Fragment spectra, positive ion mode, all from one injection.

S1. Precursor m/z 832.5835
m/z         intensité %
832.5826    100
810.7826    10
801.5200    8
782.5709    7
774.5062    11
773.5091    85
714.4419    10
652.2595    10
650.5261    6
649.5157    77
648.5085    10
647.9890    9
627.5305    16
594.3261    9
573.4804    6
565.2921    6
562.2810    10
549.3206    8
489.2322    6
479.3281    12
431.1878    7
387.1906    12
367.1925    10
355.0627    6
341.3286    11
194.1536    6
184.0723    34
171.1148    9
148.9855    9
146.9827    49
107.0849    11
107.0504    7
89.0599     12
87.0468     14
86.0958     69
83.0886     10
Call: Likely the lipid PC 38:4 (C46H84NO8P, [M+Na]+). (p = 0.75). Observed at 961 s.
Peak assignments: 86.0958 C5H12N+; 107.0849 C8H11+; 146.9827 C2H5NaO4P+; 184.0723 C9H12O4+•; 194.1536 C12H20NO+; 367.1925 C23H27O4+; 387.1906 C17H33NaO6P+; 565.2921 C28H47NaO8P+; 648.5085 C37H72NNaO4P+; 773.5091 C43H75NaO8P+ (C3H9N lost); 774.5062 C42H74NNaO8P+ (C4H10 lost); 832.5826 C46H84NNaO8P+ (precursor)

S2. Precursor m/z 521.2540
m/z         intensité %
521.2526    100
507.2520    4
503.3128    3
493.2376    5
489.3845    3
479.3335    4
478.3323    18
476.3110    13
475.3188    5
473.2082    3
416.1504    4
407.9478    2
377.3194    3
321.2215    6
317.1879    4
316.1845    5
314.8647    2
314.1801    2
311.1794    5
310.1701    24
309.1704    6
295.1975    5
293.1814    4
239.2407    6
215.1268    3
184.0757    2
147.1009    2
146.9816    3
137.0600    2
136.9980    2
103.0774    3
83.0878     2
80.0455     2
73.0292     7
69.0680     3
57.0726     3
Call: Best ion formula, uncertain: C29H38NaO7+. This ion alone may not settle the call. Observed at 964 s.

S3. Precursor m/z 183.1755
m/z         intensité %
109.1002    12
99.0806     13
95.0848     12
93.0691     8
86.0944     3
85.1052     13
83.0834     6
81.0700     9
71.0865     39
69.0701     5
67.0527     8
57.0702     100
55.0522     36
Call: Likely Dodecanoic acid, CCCCCCCCCCCC(=O)O or a close isomer (C12H24O2, [M+H-H2O]+). Likely class: Fatty Acyls. (p = 0.71). Observed at 969 s.
Peak assignments: 57.0702 C4H9+; 69.0701 C5H9+; 71.0865 C5H11+; 81.0700 C6H9+; 93.0691 C7H9+ (C5H14O lost); 95.0848 C7H11+ (C5H12O lost); 99.0806 C6H11O+ (C6H12 lost)
Structure candidates for C12H24O2 [M+H-H2O]+, most likely first: 0.71 Dodecanoic acid, CCCCCCCCCCCC(=O)O; 0.29 other

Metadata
Species: Mus musculus
Acquired on: 6545 Q-TOF LC/MS
Health: healthy
Material: bronchoalveolar lavage fluid
Treatment: untreated control
Extract: chloroform-methanol-water (1:3:1)
Latitude and longitude as deposited: 40.00 N, 83.02 W
Data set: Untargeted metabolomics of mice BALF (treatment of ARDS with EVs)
